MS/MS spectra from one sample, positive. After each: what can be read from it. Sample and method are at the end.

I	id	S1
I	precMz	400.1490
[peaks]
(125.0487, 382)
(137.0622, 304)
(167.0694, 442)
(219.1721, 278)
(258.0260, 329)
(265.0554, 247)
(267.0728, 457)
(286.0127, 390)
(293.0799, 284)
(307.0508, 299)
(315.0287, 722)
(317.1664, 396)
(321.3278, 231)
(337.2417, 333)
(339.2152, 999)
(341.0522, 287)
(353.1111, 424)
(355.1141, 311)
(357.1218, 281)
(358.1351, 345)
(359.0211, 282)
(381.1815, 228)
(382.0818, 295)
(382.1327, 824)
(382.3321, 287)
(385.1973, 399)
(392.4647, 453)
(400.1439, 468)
Best ion formula, uncertain: C24H22N3OS+. RT 4.2 min.

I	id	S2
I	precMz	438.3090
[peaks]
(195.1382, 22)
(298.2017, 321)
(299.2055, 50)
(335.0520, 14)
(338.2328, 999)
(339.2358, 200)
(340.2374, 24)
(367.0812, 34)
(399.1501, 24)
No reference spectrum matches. No confident formula. RT 4.2 min.

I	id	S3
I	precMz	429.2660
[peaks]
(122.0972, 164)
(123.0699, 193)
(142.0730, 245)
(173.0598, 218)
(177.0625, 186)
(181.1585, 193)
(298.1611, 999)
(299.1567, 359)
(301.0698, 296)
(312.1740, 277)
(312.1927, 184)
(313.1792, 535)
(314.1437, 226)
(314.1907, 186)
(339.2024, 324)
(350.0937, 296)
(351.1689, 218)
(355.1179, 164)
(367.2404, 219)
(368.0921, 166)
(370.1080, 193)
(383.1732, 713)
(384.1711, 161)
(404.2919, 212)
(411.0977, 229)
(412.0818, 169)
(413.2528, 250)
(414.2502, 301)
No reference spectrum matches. No confident formula. By mass alone: 122.0972 C8H12N+. RT 4.2 min.

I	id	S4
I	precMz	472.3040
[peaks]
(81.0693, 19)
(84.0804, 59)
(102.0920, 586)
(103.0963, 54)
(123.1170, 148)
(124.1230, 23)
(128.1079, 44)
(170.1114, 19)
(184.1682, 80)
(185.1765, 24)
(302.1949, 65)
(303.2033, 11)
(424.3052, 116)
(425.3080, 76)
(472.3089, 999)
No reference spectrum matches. No confident formula. By mass alone: 128.1079 C7H14NO+, 123.1170 C9H15+, 102.0920 C5H12NO+, 84.0804 C5H10N+. RT 4.3 min.

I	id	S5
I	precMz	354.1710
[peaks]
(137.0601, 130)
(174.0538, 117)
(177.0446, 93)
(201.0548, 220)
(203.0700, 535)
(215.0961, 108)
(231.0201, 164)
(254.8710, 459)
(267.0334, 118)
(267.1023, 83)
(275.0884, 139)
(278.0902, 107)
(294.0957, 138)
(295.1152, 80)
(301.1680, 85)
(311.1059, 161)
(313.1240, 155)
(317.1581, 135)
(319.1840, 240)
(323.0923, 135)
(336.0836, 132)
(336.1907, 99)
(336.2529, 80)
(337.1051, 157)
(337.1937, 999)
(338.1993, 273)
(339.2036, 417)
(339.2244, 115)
Best ion formula, uncertain: C21H24NO4+. RT 4.3 min.

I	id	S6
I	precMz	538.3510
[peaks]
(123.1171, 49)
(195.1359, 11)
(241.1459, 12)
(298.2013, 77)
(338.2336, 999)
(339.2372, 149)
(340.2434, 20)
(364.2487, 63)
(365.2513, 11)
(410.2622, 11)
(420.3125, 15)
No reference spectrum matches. Formula candidates: C28H48N3O7+ (score 0.09, explains 93%). RT 4.4 min.

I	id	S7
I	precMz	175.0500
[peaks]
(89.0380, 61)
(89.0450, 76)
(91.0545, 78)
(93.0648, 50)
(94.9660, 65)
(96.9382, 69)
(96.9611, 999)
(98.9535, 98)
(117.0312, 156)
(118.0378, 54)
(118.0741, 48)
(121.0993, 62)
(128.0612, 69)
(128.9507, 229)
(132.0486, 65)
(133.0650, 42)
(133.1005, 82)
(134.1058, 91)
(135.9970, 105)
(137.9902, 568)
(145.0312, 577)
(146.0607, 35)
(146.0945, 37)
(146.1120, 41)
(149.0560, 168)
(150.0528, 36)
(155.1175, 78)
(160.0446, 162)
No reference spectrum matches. No confident formula. By mass alone: 91.0545 C7H7+, 89.0380 C7H5+. RT 4.4 min.

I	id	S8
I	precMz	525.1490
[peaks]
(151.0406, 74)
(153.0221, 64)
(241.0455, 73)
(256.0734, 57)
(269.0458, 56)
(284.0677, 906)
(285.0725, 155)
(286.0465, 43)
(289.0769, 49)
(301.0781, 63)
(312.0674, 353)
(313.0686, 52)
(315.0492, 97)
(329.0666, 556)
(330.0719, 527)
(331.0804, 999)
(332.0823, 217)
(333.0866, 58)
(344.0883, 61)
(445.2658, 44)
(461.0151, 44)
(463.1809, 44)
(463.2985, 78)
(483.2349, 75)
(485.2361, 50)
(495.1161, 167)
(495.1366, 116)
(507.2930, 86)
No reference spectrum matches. Formula candidates: C24H26N2NaO10+ (score 0.23, explains 84%). Losses from the precursor: CH2O to 495.1366. RT 4.6 min.

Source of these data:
Organism or sample type: Lecanicillium psalliotae
Acquired on: Xevo TQ MS
Study design: Pure cultures of the hyperparasitic fungus Lecanicillium psalliotae were grown on different solid substrates (oats, brown rice, white rice, coffee) to compare their metabolite profiles. Runs include blanks and a pooled QC.
Sample metadata: strain: H35; medium: oats
Project: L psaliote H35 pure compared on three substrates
Keywords: Hyperparasite fungi
Accession: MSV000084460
